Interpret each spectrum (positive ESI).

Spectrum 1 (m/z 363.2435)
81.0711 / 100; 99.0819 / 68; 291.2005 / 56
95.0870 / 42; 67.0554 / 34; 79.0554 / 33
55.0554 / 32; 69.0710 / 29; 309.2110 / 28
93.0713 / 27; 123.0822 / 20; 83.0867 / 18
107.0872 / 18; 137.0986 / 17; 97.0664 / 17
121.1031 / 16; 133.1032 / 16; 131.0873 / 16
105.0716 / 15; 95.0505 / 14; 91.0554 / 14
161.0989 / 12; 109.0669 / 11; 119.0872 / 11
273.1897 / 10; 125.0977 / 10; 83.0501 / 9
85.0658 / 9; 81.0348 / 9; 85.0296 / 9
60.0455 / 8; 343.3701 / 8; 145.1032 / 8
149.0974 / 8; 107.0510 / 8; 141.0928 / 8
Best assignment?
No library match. No formula scored well. Neutral losses: 3 H2O to 309.2110. Small ions: 85.0658 C5H9O+, 83.0501 C5H7O+. RT 4.5 min.

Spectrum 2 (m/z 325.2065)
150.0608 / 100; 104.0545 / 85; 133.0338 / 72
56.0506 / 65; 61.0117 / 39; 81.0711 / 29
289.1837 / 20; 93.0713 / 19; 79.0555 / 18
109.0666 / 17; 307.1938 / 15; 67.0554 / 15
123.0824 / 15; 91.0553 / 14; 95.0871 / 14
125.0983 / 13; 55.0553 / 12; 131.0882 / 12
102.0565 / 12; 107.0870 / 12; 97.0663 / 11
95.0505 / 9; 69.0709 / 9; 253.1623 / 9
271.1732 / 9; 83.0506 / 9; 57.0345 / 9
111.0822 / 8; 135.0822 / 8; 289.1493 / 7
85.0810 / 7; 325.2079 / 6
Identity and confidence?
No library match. No formula scored well. Neutral losses: 2 H2O to 289.1837. Small ions: 69.0709 C5H9+. RT 4.6 min.

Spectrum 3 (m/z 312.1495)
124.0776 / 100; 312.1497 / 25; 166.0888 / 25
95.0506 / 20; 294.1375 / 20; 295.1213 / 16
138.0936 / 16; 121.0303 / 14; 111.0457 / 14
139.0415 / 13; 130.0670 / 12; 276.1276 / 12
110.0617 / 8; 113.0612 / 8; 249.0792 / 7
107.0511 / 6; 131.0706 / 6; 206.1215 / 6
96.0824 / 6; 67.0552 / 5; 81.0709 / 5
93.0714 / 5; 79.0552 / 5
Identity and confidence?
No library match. No formula scored well. Neutral losses: NH3 to 295.1213, H2O to 294.1375, 2 H2O to 276.1276. Small ions: 131.0706 C6H11O3+, 67.0552 C5H7+. RT 4.6 min.

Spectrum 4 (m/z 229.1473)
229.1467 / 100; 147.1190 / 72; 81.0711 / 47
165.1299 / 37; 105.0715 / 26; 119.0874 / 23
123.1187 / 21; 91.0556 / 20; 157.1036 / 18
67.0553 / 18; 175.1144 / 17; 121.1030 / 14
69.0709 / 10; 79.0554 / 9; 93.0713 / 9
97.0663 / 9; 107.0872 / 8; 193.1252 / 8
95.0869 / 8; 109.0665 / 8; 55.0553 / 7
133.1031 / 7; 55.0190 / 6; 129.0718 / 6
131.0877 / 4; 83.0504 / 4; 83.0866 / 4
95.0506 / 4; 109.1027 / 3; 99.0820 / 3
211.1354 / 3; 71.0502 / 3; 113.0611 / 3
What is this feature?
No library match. No formula scored well. Neutral losses: 2 H2O to 193.1252, 3 H2O to 175.1144. RT 4.6 min.

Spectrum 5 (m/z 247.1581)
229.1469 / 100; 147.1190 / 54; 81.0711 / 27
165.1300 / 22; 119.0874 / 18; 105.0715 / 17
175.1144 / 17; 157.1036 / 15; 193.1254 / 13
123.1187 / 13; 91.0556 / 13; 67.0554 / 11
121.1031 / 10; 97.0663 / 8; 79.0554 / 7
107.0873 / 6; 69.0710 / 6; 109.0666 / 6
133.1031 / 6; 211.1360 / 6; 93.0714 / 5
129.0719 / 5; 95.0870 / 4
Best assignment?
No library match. No formula scored well. Neutral losses: H2O to 229.1469, 3 H2O to 193.1254. RT 4.6 min.

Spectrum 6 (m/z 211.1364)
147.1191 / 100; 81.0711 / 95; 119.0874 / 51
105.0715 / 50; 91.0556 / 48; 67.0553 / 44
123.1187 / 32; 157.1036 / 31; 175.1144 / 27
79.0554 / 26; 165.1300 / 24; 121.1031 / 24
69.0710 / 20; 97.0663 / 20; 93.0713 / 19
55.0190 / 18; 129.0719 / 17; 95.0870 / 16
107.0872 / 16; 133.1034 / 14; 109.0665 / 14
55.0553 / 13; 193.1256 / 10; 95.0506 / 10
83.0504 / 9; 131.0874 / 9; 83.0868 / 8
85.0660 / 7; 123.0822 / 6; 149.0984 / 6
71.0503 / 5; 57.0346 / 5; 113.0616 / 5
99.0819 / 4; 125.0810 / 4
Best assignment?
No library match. No formula scored well. Neutral losses: 2 H2O to 175.1144, CH2O2 to 165.1300, 3 H2O to 157.1036, CH2O2 + H2O to 147.1191. RT 4.6 min.

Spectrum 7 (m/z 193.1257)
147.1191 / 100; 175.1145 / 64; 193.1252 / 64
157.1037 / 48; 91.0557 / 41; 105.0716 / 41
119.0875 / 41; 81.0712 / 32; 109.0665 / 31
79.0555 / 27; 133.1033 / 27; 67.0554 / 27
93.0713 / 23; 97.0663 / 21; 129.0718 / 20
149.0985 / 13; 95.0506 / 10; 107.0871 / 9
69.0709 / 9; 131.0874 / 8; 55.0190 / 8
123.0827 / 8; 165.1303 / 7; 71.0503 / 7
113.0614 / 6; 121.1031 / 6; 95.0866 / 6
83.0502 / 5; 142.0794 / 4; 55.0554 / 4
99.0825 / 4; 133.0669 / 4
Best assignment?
Ion formula probably C9H21O2S+. This spectrum alone may not be enough to confirm it. RT 4.6 min.

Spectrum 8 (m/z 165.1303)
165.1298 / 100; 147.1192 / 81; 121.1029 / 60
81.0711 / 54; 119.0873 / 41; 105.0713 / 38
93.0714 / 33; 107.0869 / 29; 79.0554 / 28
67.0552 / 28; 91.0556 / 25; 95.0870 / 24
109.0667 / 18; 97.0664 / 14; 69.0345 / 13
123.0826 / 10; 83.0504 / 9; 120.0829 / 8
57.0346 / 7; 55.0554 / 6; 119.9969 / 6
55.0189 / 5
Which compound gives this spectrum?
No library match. No formula scored well. Neutral losses: H2O to 147.1192, C2H6O to 119.0873, C4H8 to 109.0667, C5H8 to 97.0664. Small ions: 69.0345 C4H5O+, 67.0552 C5H7+. RT 4.6 min.

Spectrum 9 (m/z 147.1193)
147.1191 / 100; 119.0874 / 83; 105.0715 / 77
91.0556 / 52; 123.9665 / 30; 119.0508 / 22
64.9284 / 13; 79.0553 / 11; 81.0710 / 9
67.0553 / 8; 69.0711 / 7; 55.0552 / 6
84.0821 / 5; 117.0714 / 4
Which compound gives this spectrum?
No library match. No formula scored well. Neutral losses: C2H4 to 119.0874, C3H6 to 105.0715, C4H8 to 91.0556. Small ions: 55.0552 C4H7+. RT 4.6 min.

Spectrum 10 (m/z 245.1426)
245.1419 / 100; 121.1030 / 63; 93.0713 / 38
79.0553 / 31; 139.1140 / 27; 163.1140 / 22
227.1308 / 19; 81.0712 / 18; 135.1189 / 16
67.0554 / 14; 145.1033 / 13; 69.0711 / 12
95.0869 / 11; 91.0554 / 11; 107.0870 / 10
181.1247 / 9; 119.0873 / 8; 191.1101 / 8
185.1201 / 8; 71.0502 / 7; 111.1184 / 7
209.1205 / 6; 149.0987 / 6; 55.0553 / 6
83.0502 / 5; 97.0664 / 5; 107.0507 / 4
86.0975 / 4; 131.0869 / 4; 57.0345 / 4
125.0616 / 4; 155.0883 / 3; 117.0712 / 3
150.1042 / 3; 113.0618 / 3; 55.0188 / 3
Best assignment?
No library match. No formula scored well. Neutral losses: H2O to 227.1308, 3 H2O to 191.1101, C2H4O2 to 185.1201. Small ions: 57.0345 C3H5O+. RT 4.7 min.

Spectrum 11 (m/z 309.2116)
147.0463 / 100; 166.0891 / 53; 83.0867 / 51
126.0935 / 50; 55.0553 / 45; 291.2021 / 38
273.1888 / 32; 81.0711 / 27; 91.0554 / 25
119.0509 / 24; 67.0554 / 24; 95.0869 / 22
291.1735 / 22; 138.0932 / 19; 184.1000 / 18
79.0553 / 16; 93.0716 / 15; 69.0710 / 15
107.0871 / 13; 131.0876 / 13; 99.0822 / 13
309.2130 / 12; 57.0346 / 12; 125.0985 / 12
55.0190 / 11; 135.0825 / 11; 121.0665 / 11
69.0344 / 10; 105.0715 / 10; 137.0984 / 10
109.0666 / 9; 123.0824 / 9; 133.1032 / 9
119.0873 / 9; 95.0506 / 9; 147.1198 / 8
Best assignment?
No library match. No formula scored well. Neutral losses: H2O to 291.2021, 2 H2O to 273.1888. Small ions: 69.0344 C4H5O+. RT 4.7 min.

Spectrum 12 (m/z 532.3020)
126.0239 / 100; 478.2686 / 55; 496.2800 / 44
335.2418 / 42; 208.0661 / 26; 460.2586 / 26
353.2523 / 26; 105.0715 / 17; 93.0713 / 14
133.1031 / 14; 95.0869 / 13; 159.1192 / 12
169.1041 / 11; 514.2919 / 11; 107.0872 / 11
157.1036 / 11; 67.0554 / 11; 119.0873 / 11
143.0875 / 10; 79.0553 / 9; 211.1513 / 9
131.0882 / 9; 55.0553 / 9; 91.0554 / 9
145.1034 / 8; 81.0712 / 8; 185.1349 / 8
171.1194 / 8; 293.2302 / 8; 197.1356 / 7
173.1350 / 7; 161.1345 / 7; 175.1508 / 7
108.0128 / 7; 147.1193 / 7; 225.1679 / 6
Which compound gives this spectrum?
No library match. No formula scored well. Neutral losses: H2O to 514.2919, 2 H2O to 496.2800, 3 H2O to 478.2686. RT 4.7 min.

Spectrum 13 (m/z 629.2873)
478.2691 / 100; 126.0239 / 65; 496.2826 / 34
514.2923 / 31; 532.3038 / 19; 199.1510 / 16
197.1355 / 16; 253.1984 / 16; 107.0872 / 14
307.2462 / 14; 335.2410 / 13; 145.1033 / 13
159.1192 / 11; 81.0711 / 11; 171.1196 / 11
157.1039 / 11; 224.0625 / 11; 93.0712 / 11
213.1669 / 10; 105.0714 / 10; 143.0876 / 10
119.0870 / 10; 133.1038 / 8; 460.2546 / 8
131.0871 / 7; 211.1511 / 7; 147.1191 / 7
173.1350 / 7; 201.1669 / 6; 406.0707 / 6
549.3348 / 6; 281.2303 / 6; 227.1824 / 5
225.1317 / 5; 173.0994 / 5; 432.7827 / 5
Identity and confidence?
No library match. No formula scored well. RT 4.7 min.

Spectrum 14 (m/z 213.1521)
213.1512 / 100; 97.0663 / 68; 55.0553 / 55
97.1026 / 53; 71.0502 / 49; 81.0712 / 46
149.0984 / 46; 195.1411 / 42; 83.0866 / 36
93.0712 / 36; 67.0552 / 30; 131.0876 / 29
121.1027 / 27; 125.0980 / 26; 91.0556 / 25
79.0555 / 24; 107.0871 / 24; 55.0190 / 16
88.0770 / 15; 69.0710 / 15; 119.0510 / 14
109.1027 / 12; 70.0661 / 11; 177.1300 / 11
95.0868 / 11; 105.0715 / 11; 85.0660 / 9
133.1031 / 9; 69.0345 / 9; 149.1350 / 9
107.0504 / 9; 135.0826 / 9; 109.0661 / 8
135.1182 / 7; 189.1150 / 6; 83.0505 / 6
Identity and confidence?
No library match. No formula scored well. Neutral losses: H2O to 195.1411, 2 H2O to 177.1300, CH2O2 + H2O to 149.1350. RT 4.8 min.

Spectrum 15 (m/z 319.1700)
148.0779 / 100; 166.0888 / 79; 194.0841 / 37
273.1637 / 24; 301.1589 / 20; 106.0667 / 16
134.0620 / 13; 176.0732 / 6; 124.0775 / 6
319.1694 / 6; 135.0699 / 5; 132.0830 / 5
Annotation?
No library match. No formula scored well. Neutral losses: H2O to 301.1589, CH2O2 to 273.1637. RT 4.8 min.

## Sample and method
Source: Mus musculus
Acquired on: Q Exactive
Project: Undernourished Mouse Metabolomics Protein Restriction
Keywords: mouse fecal metabolome, undernourished mice
Repository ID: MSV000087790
